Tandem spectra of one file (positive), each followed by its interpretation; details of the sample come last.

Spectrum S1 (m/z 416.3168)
95.0855 121 C7H11+
107.0856 128 C8H11+
109.1011 150 C8H13+
147.1168 98 C11H15+
159.1169 109 C12H15+
161.1326 85 C12H17+
162.0221 90
190.1225 110 C12H16NO+
397.3099 121
416.3162 999 precursor
Identity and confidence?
Ion formula probably C26H42NO3+. Class: Steroids and steroid derivatives. This scan alone may not settle the call. RT = 4.6 min

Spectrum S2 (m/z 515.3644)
70.0654 289 C4H8N+
72.0811 179 C4H10N+
81.0700 80 C6H9+
95.0855 85 C7H11+
150.0913 403 C9H12NO+
348.2896 152 C22H38NO2+
443.3267 999 C27H43N2O3+ (loss of H8O4)
444.3298 319
461.3380 80 C27H45N2O4+ (loss of 3 H2O)
497.3598 118 C27H49N2O6+ (loss of H2O)
Identity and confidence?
Ion C27H51N2O7+, likely [M+H]+ of C27H50N2O7; structure open. RT = 3.9 min

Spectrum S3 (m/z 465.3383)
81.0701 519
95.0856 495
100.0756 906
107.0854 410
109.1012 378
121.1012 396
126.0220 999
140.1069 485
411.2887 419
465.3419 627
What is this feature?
Small ions: 109.1012 C8H13+, 107.0854 C8H11+, 95.0856 C7H11+, 81.0701 C6H9+. Formula: undetermined. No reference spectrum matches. RT = 4.0 min

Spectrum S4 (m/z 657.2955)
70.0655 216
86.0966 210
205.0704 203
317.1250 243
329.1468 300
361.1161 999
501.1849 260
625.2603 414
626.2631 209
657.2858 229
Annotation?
Small ions: 86.0966 C5H12N+, 70.0655 C4H8N+. Formula: undetermined. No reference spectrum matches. RT = 3.4 min

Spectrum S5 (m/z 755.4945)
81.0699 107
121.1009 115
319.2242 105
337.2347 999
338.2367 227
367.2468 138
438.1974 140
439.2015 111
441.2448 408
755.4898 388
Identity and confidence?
Small ions: 81.0699 C6H9+. Formula: undetermined. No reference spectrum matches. RT = 4.8 min

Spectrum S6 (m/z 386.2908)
81.0701 746 C6H9+
84.0810 999
85.0285 874 C4H5O2+
93.0699 556 C7H9+
95.0855 637 C7H11+
107.0855 555 C8H11+
109.1013 483 C8H13+
121.1013 505
126.0220 650
135.1168 551 C10H15+
Which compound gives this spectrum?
Ion formula probably C21H40NO5+. RT = 5.1 min

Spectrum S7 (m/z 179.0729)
58.0656 34
91.0542 44 C7H7+ (loss of C3H4O3)
119.0491 201 C8H7O+ (loss of C2H4O2)
147.0440 999 C9H7O2+ (loss of CH4O)
148.0473 111
What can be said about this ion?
Ion C10H11O3+, likely [M+H]+ of C10H10O3; structure open. RT = 3.3 min.
Ranked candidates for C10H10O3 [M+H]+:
0.24 Methyl 4-hydroxycinnamate, COC(=O)C=Cc1ccc(O)cc1
0.76 none of these

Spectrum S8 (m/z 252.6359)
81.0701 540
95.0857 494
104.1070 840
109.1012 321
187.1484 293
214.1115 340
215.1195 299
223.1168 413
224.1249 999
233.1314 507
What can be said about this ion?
Formula: undetermined. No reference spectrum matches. RT = 4.3 min

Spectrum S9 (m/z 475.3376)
81.0701 602 C6H9+
95.0855 999 C7H11+
107.0856 675 C8H11+
109.1013 703 C8H13+
119.0856 707 C9H11+
121.1013 760
133.1013 600
145.1013 551 C11H13+
147.1170 576 C11H15+
161.1327 571 C12H17+
What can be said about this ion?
Ion formula probably C29H47O5+. RT = 4.1 min

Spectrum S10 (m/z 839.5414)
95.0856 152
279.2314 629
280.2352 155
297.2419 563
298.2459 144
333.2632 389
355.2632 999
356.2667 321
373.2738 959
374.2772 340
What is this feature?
Small ions: 95.0856 C7H11+. Formula: undetermined. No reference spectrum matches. RT = 3.8 min

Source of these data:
Source: Mus musculus
Acquired on: Q Exactive
Preparation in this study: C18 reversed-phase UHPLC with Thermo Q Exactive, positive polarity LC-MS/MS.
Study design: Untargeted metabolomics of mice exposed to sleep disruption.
Treatment: sleep disruption (group not specified)
Method: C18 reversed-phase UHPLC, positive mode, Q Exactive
Strain: C57BL/6N
Project: ONR MouseStudy
